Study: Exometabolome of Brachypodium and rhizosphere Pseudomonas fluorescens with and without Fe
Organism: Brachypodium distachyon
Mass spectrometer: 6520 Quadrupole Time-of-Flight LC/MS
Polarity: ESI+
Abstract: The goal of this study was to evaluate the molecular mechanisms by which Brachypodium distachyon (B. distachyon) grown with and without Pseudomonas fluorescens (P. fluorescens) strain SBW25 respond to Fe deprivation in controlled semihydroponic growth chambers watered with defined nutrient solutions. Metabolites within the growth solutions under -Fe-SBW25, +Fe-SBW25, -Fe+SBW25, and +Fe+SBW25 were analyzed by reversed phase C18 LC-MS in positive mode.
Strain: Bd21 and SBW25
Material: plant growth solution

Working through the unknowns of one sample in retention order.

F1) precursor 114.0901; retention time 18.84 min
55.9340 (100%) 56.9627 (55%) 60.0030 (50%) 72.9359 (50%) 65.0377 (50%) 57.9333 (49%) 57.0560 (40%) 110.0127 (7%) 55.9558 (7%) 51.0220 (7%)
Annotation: The ion is C6H12NO+. A better scan would help confirm this. Some main peaks are unassigned, so the spectrum may be mixed.

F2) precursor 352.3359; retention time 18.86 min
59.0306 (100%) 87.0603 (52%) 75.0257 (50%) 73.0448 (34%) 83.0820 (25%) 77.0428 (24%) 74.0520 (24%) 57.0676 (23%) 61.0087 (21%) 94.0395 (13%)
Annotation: No formula scored well. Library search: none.

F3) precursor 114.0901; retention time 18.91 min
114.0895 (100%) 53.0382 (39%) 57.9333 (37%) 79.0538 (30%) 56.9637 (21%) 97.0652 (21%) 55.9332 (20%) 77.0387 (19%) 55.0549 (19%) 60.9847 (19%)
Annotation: Mass differences fit H2O + NH3 to 79.0538. Main product ions: 79.0538 C6H7+, 53.0382 C4H5+. Tentative composition C6H12NO+.

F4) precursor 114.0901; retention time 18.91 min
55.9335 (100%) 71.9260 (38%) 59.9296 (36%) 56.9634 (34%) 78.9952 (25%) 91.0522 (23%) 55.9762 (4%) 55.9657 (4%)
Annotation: Likely inorganic or metal-containing ion.

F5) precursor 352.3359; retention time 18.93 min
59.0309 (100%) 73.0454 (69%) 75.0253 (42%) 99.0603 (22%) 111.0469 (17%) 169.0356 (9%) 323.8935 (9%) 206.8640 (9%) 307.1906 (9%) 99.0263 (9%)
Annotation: No formula scored well. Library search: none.

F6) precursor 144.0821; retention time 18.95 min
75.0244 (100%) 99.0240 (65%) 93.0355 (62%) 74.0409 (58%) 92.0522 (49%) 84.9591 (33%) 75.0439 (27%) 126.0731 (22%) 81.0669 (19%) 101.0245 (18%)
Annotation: Mass differences fit C2H7N to 99.0240. No formula scored well. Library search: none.

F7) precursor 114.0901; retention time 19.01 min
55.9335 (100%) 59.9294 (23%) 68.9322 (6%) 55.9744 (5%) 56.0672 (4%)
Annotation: The ion is C6H12NO+. A better scan would help confirm this. Some main peaks are unassigned, so the spectrum may be mixed.

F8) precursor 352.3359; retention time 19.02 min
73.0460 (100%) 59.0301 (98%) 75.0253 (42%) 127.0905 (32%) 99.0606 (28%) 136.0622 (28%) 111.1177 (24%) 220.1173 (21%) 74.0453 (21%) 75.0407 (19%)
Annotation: No formula scored well. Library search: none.

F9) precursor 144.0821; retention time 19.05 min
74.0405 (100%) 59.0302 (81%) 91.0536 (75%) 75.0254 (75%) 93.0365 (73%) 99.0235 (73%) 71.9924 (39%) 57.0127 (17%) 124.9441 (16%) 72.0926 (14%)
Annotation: Mass differences fit C2H7N to 99.0235. By mass alone: 91.0536 C7H7+. No formula scored well. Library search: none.

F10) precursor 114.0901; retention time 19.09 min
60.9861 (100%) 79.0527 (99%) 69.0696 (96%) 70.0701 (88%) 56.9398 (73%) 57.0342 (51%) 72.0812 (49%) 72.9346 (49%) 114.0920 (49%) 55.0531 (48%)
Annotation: Mass differences fit H2O + NH3 to 79.0527, CH3NO to 69.0696. Fragments: 79.0527 C6H7+, 72.0812 C4H10N+, 69.0696 C5H9+, 55.0531 C4H7+. Ion C6H12NO+, likely [M+H]+ of C6H11NO; structure open. Some main peaks are unassigned, so the spectrum may be mixed.

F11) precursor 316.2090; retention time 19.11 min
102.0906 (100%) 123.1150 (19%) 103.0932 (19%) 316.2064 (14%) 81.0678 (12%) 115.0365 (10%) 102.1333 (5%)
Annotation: Ion C16H30NO5+, likely [M+H]+ of C16H29NO5; structure open. A better scan would help confirm this.

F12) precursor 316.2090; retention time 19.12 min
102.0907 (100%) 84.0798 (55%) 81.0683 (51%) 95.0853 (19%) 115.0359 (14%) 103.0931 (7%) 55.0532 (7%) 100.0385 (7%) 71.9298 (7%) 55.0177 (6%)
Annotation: Main product ions: 102.0907 C5H12NO+, 84.0798 C5H10N+. Ion C16H30NO5+, likely [M+H]+ of C16H29NO5; structure open.
Possible structures for C16H29NO5 [M+H]+ (probability): COC(=O)CCC(=O)OCCN1C(C)(C)CC(O)CC1(C)C 0.18; COC(=O)CCC(=O)OC1CC(C)(C)N(CCO)C(C)(C)C1 (in silico) 0.08; C=C(CC(=O)OC)OOCCN1C(C)(C)CC(O)CC1(C)C 0.06; not listed 0.68

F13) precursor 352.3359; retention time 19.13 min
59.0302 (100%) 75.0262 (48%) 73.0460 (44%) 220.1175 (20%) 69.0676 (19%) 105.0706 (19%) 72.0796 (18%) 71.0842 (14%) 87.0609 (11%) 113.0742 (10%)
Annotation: By mass alone: 72.0796 C4H10N+, 71.0842 C5H11+. No formula scored well. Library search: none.

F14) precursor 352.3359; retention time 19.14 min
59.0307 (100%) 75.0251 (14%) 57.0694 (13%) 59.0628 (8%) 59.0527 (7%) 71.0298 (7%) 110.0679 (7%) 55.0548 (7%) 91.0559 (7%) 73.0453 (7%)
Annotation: By mass alone: 57.0694 C4H9+, 55.0548 C4H7+. No formula scored well. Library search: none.

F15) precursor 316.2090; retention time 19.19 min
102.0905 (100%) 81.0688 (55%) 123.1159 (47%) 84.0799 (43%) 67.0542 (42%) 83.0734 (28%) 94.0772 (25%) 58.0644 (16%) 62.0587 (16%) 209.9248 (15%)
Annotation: Fragment formulas: 102.0905 C5H12NO+, 81.0688 C6H9+. Tentative composition C16H30NO5+.
Possible structures for C16H29NO5 [M+H]+ (probability): COC(=O)CCC(=O)OCCN1C(C)(C)CC(O)CC1(C)C 0.37; not listed 0.63

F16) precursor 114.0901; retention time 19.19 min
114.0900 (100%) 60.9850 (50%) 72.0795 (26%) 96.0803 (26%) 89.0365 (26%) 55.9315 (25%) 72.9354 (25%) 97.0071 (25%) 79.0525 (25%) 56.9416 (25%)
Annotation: Mass differences fit H2O to 96.0803, H2O + NH3 to 79.0525, C2H2O to 72.0795. Assigned ions: 96.0803 C6H10N+, 79.0525 C6H7+, 72.0795 C4H10N+. Ion C6H12NO+, likely [M+H]+ of C6H11NO; structure open. Some main peaks are unassigned, so the spectrum may be mixed.

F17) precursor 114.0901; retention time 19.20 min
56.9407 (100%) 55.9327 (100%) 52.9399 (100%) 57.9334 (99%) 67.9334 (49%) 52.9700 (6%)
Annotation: Likely inorganic or metal-containing ion.

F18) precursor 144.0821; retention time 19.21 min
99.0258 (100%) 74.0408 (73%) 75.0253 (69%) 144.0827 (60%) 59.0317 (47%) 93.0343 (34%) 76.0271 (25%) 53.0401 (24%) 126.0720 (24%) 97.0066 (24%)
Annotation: Mass differences fit H2O to 126.0720. No formula scored well. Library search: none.

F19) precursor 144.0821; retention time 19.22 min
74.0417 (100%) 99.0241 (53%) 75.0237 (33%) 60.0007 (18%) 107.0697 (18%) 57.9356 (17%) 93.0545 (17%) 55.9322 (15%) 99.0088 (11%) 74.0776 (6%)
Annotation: Mass differences fit C2H7N to 99.0241. No formula scored well. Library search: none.

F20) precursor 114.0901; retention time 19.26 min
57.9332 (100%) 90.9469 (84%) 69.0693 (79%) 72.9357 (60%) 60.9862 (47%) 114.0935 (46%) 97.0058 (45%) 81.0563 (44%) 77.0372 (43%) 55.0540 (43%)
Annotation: Mass differences fit CH3NO to 69.0693. Peaks explained: 69.0693 C5H9+, 55.0540 C4H7+. Tentative composition C6H12NO+. Some main peaks are unassigned, so the spectrum may be mixed.

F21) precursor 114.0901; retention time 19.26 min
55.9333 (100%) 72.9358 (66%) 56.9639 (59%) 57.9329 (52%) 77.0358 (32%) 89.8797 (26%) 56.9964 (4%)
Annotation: Likely inorganic or metal-containing ion.

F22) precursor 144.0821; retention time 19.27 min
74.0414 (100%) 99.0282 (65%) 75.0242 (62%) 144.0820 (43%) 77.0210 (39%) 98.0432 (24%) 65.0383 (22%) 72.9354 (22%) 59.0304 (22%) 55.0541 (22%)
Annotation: By mass alone: 65.0383 C5H5+, 55.0541 C4H7+. No formula scored well. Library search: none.

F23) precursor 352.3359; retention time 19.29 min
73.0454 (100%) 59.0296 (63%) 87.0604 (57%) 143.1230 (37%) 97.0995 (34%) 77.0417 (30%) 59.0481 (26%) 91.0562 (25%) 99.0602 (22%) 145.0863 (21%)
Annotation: By mass alone: 97.0995 C7H13+, 59.0481 C3H7O+. No formula scored well. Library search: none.

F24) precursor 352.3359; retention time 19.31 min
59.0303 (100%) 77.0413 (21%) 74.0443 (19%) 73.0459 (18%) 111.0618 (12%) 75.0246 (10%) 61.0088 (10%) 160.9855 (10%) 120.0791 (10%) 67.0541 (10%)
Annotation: By mass alone: 120.0791 C8H10N+, 67.0541 C5H7+. No formula scored well. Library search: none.

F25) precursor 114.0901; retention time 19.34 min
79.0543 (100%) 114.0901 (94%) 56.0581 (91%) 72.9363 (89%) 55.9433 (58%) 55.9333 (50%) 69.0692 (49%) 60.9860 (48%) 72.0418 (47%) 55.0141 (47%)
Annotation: Mass differences fit H2O + NH3 to 79.0543, CH3NO to 69.0692. Assigned ions: 79.0543 C6H7+, 69.0692 C5H9+. The ion is C6H12NO+. Some main peaks are unassigned, so the spectrum may be mixed.

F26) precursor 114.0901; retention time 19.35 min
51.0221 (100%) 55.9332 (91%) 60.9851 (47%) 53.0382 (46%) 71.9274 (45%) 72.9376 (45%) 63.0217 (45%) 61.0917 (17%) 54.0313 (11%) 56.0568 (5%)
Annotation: Likely inorganic or metal-containing ion.

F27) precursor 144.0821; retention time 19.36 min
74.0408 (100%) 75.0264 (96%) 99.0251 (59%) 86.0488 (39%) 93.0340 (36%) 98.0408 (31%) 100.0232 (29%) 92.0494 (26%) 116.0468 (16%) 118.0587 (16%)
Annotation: Mass differences fit C2H7N to 99.0251, C2H6O to 98.0408. By mass alone: 92.0494 C6H6N+. No formula scored well. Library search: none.

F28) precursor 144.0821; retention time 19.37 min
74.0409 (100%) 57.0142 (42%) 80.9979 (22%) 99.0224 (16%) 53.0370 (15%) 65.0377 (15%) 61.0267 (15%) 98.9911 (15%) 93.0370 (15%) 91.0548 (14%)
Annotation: No formula scored well. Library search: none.

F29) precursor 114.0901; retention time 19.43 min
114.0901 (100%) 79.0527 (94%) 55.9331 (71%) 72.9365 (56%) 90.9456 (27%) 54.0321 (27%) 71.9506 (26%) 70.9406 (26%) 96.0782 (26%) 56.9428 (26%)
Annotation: Mass differences fit H2O + NH3 to 79.0527. Ion C6H12NO+, likely [M+H]+ of C6H11NO; structure open. Some main peaks are unassigned, so the spectrum may be mixed.

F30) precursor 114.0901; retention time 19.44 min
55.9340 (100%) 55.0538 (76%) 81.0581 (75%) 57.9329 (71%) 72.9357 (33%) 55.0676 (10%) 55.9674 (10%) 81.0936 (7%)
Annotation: The ion is C6H12NO+. A better scan would help confirm this. Some main peaks are unassigned, so the spectrum may be mixed.
